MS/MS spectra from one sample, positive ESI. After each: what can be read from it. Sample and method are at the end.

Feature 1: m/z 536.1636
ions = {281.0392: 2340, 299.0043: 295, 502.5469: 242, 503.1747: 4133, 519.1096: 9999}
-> Reads as siloxane background ion. A better scan would help confirm this. It comes off at 19.2 min.

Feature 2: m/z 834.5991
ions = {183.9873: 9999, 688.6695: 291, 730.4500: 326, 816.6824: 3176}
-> Best ion formula, uncertain: C48H85NO8P+. A better scan would help confirm this. It comes off at 19.6 min.

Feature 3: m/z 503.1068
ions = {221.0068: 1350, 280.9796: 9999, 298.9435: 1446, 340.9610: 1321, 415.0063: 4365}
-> Reads as siloxane background ion. A better scan would help confirm this. It comes off at 19.1 min.

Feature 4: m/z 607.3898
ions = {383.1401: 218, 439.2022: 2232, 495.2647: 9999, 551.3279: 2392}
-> Ion C38H56O4P+, likely [M+H]+ of C38H55O4P; structure open. Class: Organic phosphoric acids and derivatives. It comes off at 19.4 min.
Peak assignments: 439.2022 C26H32O4P+; 495.2647 C30H40O4P+; 551.3279 C34H48O4P+ loss of C4H8
Candidates for C38H55O4P [M+H]+, with the chance of each: CC(C)(C)c1ccc(OP(=O)(Oc2ccc(C(C)(C)C)cc2C(C)(C)C)Oc2ccc(C(C)(C)C)cc2C(C)(C)C)cc1 (in silico), p=0.16; (2-tert-butylphenyl) bis(2,4-ditert-butylphenyl) phosphate, CC(C)(C)c1ccc(OP(=O)(Oc2ccccc2C(C)(C)C)Oc2ccc(C(C)(C)C)cc2C(C)(C)C)c(C(C)(C)C)c1, p=0.04; none of these, p=0.80

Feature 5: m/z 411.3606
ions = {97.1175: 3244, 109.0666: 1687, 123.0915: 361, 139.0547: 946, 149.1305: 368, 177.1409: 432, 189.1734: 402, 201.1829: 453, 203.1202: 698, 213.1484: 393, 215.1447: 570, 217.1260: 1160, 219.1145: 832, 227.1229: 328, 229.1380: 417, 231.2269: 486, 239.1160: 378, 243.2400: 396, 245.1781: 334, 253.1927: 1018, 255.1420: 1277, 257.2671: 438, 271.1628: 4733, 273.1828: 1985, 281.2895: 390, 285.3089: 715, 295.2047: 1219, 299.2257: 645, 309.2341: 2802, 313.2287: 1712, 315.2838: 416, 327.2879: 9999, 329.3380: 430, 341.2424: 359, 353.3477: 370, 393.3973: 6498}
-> Best ion formula, uncertain: C29H47O+. A better scan would help confirm this. Some main peaks are unassigned, so the spectrum may be mixed. It comes off at 19.5 min.

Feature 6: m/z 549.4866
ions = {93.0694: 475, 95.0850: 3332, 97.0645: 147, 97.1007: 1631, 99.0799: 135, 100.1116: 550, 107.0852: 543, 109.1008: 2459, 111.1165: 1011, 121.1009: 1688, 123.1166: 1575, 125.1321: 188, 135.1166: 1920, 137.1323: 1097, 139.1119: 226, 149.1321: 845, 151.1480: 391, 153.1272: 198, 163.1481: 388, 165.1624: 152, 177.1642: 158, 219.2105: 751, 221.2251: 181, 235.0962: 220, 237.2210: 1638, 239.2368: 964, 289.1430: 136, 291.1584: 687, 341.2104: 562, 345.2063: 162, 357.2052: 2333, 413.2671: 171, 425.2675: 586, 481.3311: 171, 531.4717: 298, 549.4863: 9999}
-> By mass alone: 163.1481 C12H19+, 153.1272 C10H17O+, 151.1480 C11H19+, 149.1321 C11H17+, 139.1119 C9H15O+, 137.1323 C10H17+, 135.1166 C10H15+, 125.1321 C9H17+, 123.1166 C9H15+, 121.1009 C9H13+, 111.1165 C8H15+, 109.1008 C8H13+, 107.0852 C8H11+, 100.1116 C6H14N+, 97.1007 C7H13+, 95.0850 C7H11+, 93.0694 C7H9+. Formula: undetermined. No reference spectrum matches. It comes off at 19.5 min.

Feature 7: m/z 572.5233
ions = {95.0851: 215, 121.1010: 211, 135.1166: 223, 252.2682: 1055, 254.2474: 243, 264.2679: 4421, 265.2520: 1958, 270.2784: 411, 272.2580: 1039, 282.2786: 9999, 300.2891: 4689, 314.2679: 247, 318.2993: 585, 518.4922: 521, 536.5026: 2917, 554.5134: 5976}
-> A weak lead: Cer 34:0;O4, C34H69NO5, [M+H]+. It comes off at 19.5 min.
Peak assignments: 252.2682 C17H34N+; 264.2679 C18H34N+; 265.2520 C18H33O+; 270.2784 C17H36NO+; 272.2580 C16H34NO2+; 282.2786 C18H36NO+; 300.2891 C18H38NO2+; 318.2993 C18H40NO3+; 518.4922 C34H64NO2+ loss of 3 H2O; 536.5026 C34H66NO3+ loss of 2 H2O; 554.5134 C34H68NO4+ loss of H2O

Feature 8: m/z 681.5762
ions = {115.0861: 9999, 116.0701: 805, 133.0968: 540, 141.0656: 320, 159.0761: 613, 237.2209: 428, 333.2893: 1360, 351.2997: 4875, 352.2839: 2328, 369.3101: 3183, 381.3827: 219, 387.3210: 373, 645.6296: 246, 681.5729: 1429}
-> Tentatively CCCCCCCCCCCCCC(CC(=O)NC(CCCN)C(=O)O)OC(=O)CC(O)CCCCCCCC1CC1CCCCCC or a related isomer (C40H76N2O6, [M+H]+). Class: Carboxylic acids and derivatives. It comes off at 19.3 min.
Peak assignments: 115.0861 C5H11N2O+; 116.0701 C5H10NO2+; 133.0968 C5H13N2O2+; 159.0761 C6H11N2O3+; 237.2209 C16H29O+; 333.2893 C21H37N2O+; 351.2997 C21H39N2O2+; 352.2839 C21H38NO3+; 369.3101 C21H41N2O3+; 681.5729 C40H77N2O6+ (precursor)
Candidates for C40H76N2O6 [M+H]+, with the chance of each: CCCCCCCCCCCCCC(CC(=O)NC(CCCN)C(=O)O)OC(=O)C(O)CCCCCCCCC1CC1CCCCCC, p=0.30; CCCCCCCCCCCCCC(CC(=O)NC(CCCN)C(=O)O)OC(=O)CC(O)CCCCCCCC1CC1CCCCCC, p=0.30; none of these, p=0.40

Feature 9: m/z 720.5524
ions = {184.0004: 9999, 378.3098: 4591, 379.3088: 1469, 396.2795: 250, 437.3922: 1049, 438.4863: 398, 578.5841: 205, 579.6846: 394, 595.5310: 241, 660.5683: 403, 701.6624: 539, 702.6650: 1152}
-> Best ion formula, uncertain: C39H79NO8P+. It comes off at 19.4 min.
Peak assignments: 184.0004 C3H7NO6P+; 378.3098 C24H42O3+•; 379.3088 C23H41NO3+•

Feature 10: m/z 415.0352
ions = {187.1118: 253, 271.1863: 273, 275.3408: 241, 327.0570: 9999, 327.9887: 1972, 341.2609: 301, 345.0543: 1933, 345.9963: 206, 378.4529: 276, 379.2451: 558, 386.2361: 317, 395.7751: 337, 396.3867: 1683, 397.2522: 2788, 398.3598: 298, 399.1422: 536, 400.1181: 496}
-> Reads as inorganic or metal-containing ion. A better scan would help confirm this. It comes off at 19.2 min.

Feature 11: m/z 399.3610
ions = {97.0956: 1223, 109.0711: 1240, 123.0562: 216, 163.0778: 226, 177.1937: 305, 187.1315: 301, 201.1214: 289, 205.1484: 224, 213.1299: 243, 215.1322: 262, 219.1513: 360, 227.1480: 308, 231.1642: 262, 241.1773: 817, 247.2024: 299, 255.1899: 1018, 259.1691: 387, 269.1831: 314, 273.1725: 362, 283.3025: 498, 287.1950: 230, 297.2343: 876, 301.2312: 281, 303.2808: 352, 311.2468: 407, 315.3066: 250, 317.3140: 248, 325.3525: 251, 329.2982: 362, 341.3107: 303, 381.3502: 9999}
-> Ion C28H47O+, likely [M+H]+ of C28H46O; structure open. It comes off at 19.4 min.
Peak assignments: 381.3502 C28H45+ loss of H2O
Candidates for C28H46O [M+H]+, with the chance of each: episterol, C=C(CCC(C)C1CCC2C3=CCC4CC(O)CCC4(C)C3CCC21C)C(C)C, p=0.25; fecosterol, C=C(CCC(C)C1CCC2C3=C(CCC21C)C1(C)CCC(O)CC1CC3)C(C)C, p=0.16; 4alpha-methylzymosterol, CC(C)=CCCC(C)C1CCC2C3=C(CCC21C)C1(C)CCC(O)C(C)C1CC3, p=0.10; Ignosterol, CC(C)C(C)CCC(C)C1CC=C2C3=C(CCC21C)C1(C)CCC(O)CC1CC3, p=0.09; ergosta-5,7-dien-3betabeta-ol, CC(C)C(C)CCC(C)C1CCC2C3=CC=C4CC(O)CCC4(C)C3CCC21C, p=0.08; none of these, p=0.32

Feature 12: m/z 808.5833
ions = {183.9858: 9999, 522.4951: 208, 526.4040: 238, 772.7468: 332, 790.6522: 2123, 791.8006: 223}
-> Best ion formula, uncertain: C46H83NO8P+. Some main peaks are unassigned, so the spectrum may be mixed. It comes off at 19.5 min.

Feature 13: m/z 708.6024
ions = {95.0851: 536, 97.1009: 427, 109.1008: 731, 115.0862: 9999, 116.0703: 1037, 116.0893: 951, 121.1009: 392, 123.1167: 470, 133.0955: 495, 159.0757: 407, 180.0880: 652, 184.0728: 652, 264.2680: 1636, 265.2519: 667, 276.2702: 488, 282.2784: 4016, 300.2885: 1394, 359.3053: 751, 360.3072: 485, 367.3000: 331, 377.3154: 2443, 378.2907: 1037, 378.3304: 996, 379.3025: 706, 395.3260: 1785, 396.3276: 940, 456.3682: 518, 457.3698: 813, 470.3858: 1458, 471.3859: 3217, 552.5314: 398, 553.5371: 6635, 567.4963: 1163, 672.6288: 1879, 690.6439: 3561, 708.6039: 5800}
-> By mass alone: 116.0703 C5H10NO2+, 115.0862 C5H11N2O+, 109.1008 C8H13+, 95.0851 C7H11+. Formula: undetermined. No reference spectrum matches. It comes off at 19.3 min.

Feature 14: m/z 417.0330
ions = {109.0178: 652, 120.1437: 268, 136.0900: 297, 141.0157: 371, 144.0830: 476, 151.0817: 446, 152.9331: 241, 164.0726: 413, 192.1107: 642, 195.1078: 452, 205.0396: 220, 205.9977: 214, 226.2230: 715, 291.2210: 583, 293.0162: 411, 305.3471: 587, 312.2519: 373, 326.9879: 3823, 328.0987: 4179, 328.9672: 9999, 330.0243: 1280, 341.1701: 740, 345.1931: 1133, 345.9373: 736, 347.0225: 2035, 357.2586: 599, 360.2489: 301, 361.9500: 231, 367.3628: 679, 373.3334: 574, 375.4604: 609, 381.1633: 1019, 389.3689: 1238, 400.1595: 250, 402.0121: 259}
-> Reads as inorganic or metal-containing ion. A better scan would help confirm this. It comes off at 19.2 min.

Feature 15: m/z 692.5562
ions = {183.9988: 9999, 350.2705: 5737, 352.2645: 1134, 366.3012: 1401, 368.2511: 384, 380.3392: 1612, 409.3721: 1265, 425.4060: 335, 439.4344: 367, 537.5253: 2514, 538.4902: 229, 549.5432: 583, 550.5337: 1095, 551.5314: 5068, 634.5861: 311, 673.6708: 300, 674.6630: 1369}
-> Best ion formula, uncertain: C38H79NO7P+. It comes off at 19.5 min.

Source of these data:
Source given for the study: soil microbial community
Mass spectrometer: LTQ Orbitrap Velos Pro
Material: arid grassland soil
Time: 90 min after wet-up
Method: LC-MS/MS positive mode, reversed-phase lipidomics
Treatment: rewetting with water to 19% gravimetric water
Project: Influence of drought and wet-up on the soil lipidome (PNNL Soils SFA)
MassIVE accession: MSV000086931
